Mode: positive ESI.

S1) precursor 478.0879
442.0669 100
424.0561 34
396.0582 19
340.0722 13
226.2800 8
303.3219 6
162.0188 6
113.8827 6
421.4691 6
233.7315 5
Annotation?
Precursor loses 2 H2O to 442.0669, 3 H2O to 424.0561. Formula: undetermined. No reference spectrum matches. It comes off at 3.6 min.

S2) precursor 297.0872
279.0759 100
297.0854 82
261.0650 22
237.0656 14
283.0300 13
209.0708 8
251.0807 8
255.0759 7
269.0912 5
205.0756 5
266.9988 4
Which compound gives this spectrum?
Precursor loses C2H4O2 to 237.0656. Formula candidates: C16H13N2O4+ (35% of fragment height). The first would be C16H12N2O4 as [M+H]+. Assuming C16H13N2O4+: fragments: 279.0759 C16H11N2O3+, 255.0759 C14H11N2O3+, 237.0656 C14H9N2O2+, 209.0708 C13H9N2O+, 205.0756 C14H9N2+. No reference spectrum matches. It comes off at 3.7 min.

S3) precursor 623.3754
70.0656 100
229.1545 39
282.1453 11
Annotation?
Best ion formula, uncertain: C30H51N6O8+. (p = 0.81). It comes off at 3.7 min.
Peak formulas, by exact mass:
  70.0656 C4H8N+
  229.1545 C11H21N2O3+
  282.1453 C13H20N3O4+

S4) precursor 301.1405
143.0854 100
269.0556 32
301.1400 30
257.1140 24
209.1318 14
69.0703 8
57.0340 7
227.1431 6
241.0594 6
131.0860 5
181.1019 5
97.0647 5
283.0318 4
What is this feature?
Fragments with one fitting formula: 143.0854 C11H11+, 131.0860 C10H11+, 69.0703 C5H9+, 57.0340 C3H5O+. Formula: undetermined. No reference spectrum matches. It comes off at 3.7 min.

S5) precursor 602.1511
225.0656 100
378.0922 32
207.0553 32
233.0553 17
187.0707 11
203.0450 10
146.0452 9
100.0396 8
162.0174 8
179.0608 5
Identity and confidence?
Fragments with one fitting formula: 146.0452 C5H8NO4+, 100.0396 C4H6NO2+. Formula: undetermined. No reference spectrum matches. It comes off at 3.8 min.

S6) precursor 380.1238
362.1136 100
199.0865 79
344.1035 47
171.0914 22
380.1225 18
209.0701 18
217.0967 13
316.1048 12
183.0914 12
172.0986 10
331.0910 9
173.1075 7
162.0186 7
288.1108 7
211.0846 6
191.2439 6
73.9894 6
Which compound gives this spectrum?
Likely formula C20H17N3O5 ([M+H]+, ion C20H18N3O5+). (p = 0.83). It comes off at 3.8 min.
Peak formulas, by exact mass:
  171.0914 C11H11N2+
  173.1075 C11H13N2+
  183.0914 C12H11N2+ (loss of C8H7NO5)
  199.0865 C12H11N2O+ (loss of C8H7NO4)
  217.0967 C12H13N2O2+ (loss of C8H5NO3)
  316.1048 C16H16N2O5+•
  344.1035 C20H14N3O3+ (loss of 2 H2O)
  362.1136 C20H16N3O4+ (loss of H2O)
  380.1225 C20H18N3O5+ (precursor)

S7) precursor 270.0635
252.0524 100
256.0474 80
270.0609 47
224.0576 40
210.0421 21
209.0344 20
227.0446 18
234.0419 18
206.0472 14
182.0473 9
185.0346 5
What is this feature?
Precursor loses H2O to 252.0524, 2 H2O to 234.0419, CH2O2 to 224.0576, C2H4O2 to 210.0421. Formula: undetermined. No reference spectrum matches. It comes off at 3.8 min.

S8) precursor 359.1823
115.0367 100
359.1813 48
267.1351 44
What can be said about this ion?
Best ion formula, uncertain: C19H28NaO5+. A better scan would help confirm this. (p = 0.70). It comes off at 3.9 min.
Peak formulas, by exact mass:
  115.0367 C3H8NaO3+
  267.1351 C16H20NaO2+ (loss of C3H8O3)
  359.1813 C19H28NaO5+ (precursor)

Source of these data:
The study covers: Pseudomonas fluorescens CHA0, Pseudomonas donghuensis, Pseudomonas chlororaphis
Instrument: Q Exactive HF
Preparation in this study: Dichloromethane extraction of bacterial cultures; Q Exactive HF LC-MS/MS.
Study design: Three plant-growth-promoting Pseudomonas strains and their Tn5 mutants were extracted with dichloromethane and profiled by LC-MS/MS. The design compares mutants with wild types to identify metabolites controlled by the GacS/GacA two-component system.
Extract: dichloromethane
Project: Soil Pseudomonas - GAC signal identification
Tags: pseudomonas, two component system, biocontrol, antifungal
